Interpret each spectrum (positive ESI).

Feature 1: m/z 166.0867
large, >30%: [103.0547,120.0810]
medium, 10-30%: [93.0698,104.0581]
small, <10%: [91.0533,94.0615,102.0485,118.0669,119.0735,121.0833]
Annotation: Tentatively Phenylalanine, NC(Cc1ccccc1)C(=O)O (C9H11NO2, [M+H]+). Estimated probability 0.50. Retention time: 4.5 min.
Chance of each structure for C9H11NO2 [M+H]+: Phenylalanine, NC(Cc1ccccc1)C(=O)O (0.50); something else (0.50)
Peaks: 93.0698 C7H9+ (loss of C2H3NO2); 103.0547 C8H7+ (loss of CH5NO2); 120.0810 C8H10N+ (loss of CH2O2)

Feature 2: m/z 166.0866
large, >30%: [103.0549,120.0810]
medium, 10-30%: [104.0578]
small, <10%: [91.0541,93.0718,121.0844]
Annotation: Tentatively Phenylalanine, NC(Cc1ccccc1)C(=O)O (C9H11NO2, [M+H]+). Estimated probability 0.51. Retention time: 4.8 min.
Chance of each structure for C9H11NO2 [M+H]+: Phenylalanine, NC(Cc1ccccc1)C(=O)O (0.51); something else (0.49)
Peaks: 91.0541 C7H7+ (loss of C2H5NO2); 103.0549 C8H7+ (loss of CH5NO2); 120.0810 C8H10N+ (loss of CH2O2)

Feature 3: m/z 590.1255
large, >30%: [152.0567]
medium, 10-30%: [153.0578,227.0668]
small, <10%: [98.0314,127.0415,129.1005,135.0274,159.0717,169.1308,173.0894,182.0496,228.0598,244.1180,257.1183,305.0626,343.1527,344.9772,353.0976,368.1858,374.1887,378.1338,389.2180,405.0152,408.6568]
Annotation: Tentatively Nc1nc2c(ncn2C2OC(COP(=O)(O)OCC3OC(n4ccc(=O)[nH]c4=O)C(O)C3O)C(O)C2O)c(=O)[nH]1 or a related isomer (C19H24N7O13P, [M+H]+). Likely class: Purine nucleotides. Estimated probability 0.51. Retention time: 13.8 min.
Chance of each structure for C19H24N7O13P [M+H]+: Nc1nc2c(ncn2C2OC(CO)C(OP(=O)(O)OCC3OC(n4ccc(=O)[nH]c4=O)C(O)C3O)C2O)c(=O)[nH]1 (0.10); N=c1nc(O)c2ncn(C3OC(COP(=O)(O)OC4C(O)C(CO)OC4n4ccc(O)nc4=O)C(O)C3O)c2[nH]1 (0.06); Nc1nc2c(ncn2C2OC(COP(=O)(O)OC3C(CO)OC(n4ccc(=O)[nH]c4=O)C3O)C(O)C2O)c(=O)[nH]1 (0.05); Nc1nc2c(ncn2C2OC(COP(=O)(O)OCC3OC(n4ccc(=O)[nH]c4=O)C(O)C3O)C(O)C2O)c(=O)[nH]1 (0.04); something else (0.75)
Peaks: 152.0567 C5H6N5O+; 227.0668 C9H11N2O5+; 344.9772 C10H6N2O10P+; 378.1338 C16H21N5O4P+

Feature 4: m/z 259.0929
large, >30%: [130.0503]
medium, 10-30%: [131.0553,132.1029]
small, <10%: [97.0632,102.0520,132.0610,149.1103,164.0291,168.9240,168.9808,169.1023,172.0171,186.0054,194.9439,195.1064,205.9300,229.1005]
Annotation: Possibly a dimer of the ion at 130.0503. Mass differences fit C5H7NO3 to 130.0503. Low-mass fragments fit 130.0503 C5H8NO3+. Retention time: 6.0 min.

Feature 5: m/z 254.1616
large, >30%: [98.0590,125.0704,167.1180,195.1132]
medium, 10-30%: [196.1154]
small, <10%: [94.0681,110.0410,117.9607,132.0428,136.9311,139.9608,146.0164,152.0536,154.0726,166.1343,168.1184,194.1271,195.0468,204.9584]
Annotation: Tentatively Verpacamide A, NC(N)=NCCCC1NC(=O)C2CCCN2C1=O or a related isomer (C11H19N5O2, [M+H]+). Estimated probability 0.51. Retention time: 12.9 min.
Chance of each structure for C11H19N5O2 [M+H]+: Verpacamide A, NC(N)=NCCCC1NC(=O)C2CCCN2C1=O (0.42); something else (0.58)
Peaks: 125.0704 C6H9N2O+; 154.0726 C5H8N5O+; 166.1343 C9H16N3+ (loss of C2H4N2O2); 167.1180 C9H15N2O+ (loss of C2H5N3O); 195.1132 C10H15N2O2+ (loss of CH5N3)

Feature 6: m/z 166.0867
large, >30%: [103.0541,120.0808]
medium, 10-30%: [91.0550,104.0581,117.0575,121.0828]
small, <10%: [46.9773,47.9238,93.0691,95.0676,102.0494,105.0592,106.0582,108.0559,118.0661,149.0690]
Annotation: Tentative composition C9H12NO2+. This spectrum alone may not be enough to confirm it. Estimated probability 0.74. Retention time: 13.9 min.
Chance of each structure for C9H11NO2 [M+H]+: Phenylalanine, NC(Cc1ccccc1)C(=O)O (0.23); something else (0.77)
Peaks: 91.0550 C7H7+ (loss of C2H5NO2); 93.0691 C7H9+ (loss of C2H3NO2); 103.0541 C8H7+ (loss of CH5NO2); 117.0575 C8H7N+•; 118.0661 C8H8N+ (loss of CH4O2); 120.0808 C8H10N+ (loss of CH2O2)

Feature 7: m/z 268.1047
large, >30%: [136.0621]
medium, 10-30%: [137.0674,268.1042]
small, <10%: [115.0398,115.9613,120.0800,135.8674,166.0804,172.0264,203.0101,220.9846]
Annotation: Tentatively Adenosine, Nc1ncnc2c1ncn2C1OC(CO)C(O)C1O or a related isomer (C10H13N5O4, [M+H]+). Estimated probability 0.53. Retention time: 10.8 min.
Chance of each structure for C10H13N5O4 [M+H]+: Adenosine, Nc1ncnc2c1ncn2C1OC(CO)C(O)C1O (0.46); 2-(6-aminopurin-9-yl)-5-methoxyoxolane-3,4-diol, COC1OC(n2cnc3c(N)ncnc32)C(O)C1O (0.04); 2-(hydroxymethyl)-5-(2-imino-1H-purin-9-yl)oxolane-3,4-diol, N=c1nc2c(c[nH]1)ncn2C1OC(CO)C(O)C1O (0.03); something else (0.47)
Peaks: 115.0398 C5H7O3+; 120.0800 C8H10N+; 136.0621 C5H6N5+; 268.1042 precursor

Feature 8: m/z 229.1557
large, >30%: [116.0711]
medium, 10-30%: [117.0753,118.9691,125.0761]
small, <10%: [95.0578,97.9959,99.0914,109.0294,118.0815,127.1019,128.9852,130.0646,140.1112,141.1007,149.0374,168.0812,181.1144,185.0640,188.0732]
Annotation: Likely formula C11H20N2O3 ([M+H]+, ion C11H21N2O3+). Estimated probability 0.80. Retention time: 14.1 min.
Peaks: 99.0914 C5H11N2+; 109.0294 C6H5O2+; 116.0711 C5H10NO2+; 130.0646 C9H8N+ (loss of C2H13NO3)

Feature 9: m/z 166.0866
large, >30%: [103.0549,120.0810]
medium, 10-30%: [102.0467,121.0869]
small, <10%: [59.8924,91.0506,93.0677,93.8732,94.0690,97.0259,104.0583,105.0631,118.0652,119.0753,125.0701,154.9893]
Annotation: Likely formula C9H11NO2 ([M+H]+, ion C9H12NO2+). This scan alone may not settle the call. Estimated probability 0.82. Retention time: 6.2 min.
Chance of each structure for C9H11NO2 [M+H]+: Phenylalanine, NC(Cc1ccccc1)C(=O)O (0.24); something else (0.76)
Peaks: 102.0467 C8H6+•; 103.0549 C8H7+ (loss of CH5NO2); 118.0652 C8H8N+ (loss of CH4O2); 120.0810 C8H10N+ (loss of CH2O2)

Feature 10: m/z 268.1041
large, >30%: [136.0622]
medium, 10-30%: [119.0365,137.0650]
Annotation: Likely Adenosine, Nc1ncnc2c1ncn2C1OC(CO)C(O)C1O (C10H13N5O4, [M+H]+). This scan alone may not settle the call. Estimated probability 0.70. Retention time: 12.3 min.
Chance of each structure for C10H13N5O4 [M+H]+: Adenosine, Nc1ncnc2c1ncn2C1OC(CO)C(O)C1O (0.70); something else (0.30)
Peaks: 119.0365 C7H5NO+•; 136.0622 C5H6N5+ protonated adenine

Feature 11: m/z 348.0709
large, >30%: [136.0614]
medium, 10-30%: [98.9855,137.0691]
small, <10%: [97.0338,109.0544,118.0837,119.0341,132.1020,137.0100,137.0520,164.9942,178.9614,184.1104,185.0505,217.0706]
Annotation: Tentatively 2'-Adenylic acid, Nc1ncnc2c1ncn2C1OC(CO)C(O)C1OP(=O)(O)O (C10H14N5O7P, [M+H]+). Estimated probability 0.50. Retention time: 7.5 min.
Chance of each structure for C10H14N5O7P [M+H]+: 2'-Adenylic acid, Nc1ncnc2c1ncn2C1OC(CO)C(O)C1OP(=O)(O)O (0.50); 3'-AMP, Nc1ncnc2c1ncn2C1OC(CO)C(OP(=O)(O)O)C1O (0.23); something else (0.27)
Peaks: 119.0341 C4H7O4+; 137.0100 C4HN4O2+

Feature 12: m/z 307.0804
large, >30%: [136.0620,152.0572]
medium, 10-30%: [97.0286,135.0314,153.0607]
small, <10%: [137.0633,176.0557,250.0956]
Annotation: Low-mass fragments fit 136.0620 C5H6N5+, 97.0286 C5H5O2+. Retention time: 13.3 min.

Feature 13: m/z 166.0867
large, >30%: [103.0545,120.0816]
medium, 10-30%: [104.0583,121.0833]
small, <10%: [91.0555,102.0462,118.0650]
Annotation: Tentatively Phenylalanine, NC(Cc1ccccc1)C(=O)O (C9H11NO2, [M+H]+). Estimated probability 0.50. Retention time: 5.7 min.
Chance of each structure for C9H11NO2 [M+H]+: Phenylalanine, NC(Cc1ccccc1)C(=O)O (0.50); something else (0.50)
Peaks: 103.0545 C8H7+ (loss of CH5NO2); 118.0650 C8H8N+ (loss of CH4O2); 120.0816 C8H10N+ (loss of CH2O2)

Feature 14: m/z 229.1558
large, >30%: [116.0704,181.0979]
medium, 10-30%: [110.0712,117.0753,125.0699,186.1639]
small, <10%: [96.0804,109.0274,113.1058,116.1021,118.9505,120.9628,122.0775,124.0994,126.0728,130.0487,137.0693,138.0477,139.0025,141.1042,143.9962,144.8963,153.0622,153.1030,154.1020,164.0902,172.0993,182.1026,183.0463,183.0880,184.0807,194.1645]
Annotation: Likely formula C11H20N2O3 ([M+H]+, ion C11H21N2O3+). This scan alone may not settle the call. Estimated probability 0.71. Retention time: 14.4 min.
Peaks: 96.0804 C6H10N+; 116.0704 C5H10NO2+; 153.1030 C8H13N2O+ (loss of C3H8O2); 181.0979 C9H13N2O2+ (loss of C2H8O)

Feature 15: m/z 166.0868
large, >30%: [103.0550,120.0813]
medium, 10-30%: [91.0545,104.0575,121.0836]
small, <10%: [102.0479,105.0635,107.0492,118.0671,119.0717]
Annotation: Likely Phenylalanine, NC(Cc1ccccc1)C(=O)O (C9H11NO2, [M+H]+). This scan alone may not settle the call. Estimated probability 0.89. Retention time: 12.8 min.
Chance of each structure for C9H11NO2 [M+H]+: Phenylalanine, NC(Cc1ccccc1)C(=O)O (0.89); something else (0.11)
Peaks: 91.0545 C7H7+ benzyl/tropylium; 103.0550 C8H7+ (loss of CH5NO2); 107.0492 C7H7O+ (loss of C2H5NO); 120.0813 C8H10N+ phenylalanine immonium

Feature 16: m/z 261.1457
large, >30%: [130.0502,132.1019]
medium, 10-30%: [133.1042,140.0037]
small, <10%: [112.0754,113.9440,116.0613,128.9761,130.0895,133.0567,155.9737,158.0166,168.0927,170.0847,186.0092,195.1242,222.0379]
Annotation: Tentative composition C11H21N2O5+. Likely class: Carboxylic acids and derivatives. Estimated probability 0.56. Retention time: 7.0 min.
Chance of each structure for C11H20N2O5 [M+H]+: 2-[[(4S)-4-amino-4-carboxybutanoyl]amino]hexanoic acid, CCCCC(NC(=O)CCC(N)C(=O)O)C(=O)O (0.13); gamma-Glu-Ile, CCC(C)C(NC(=O)CCC(N)C(=O)O)C(=O)O (0.06); gamma-Glutamylleucine, CC(C)CC(NC(=O)CCC(N)C(=O)O)C(=O)O (0.04); something else (0.77)
Peaks: 112.0754 C6H10NO+; 130.0502 C5H8NO3+; 132.1019 C6H14NO2+

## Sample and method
Species: Pseudomonas aeruginosa
Acquired on: maXis
Preparation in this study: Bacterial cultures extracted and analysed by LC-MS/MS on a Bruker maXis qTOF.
Strain: PAO1 phzF2 transposon mutant
Genotype: phzF2 transposon insertion mutant
Project: Paeruginosa PAO1 - PhzF2 metabolomics
Accession: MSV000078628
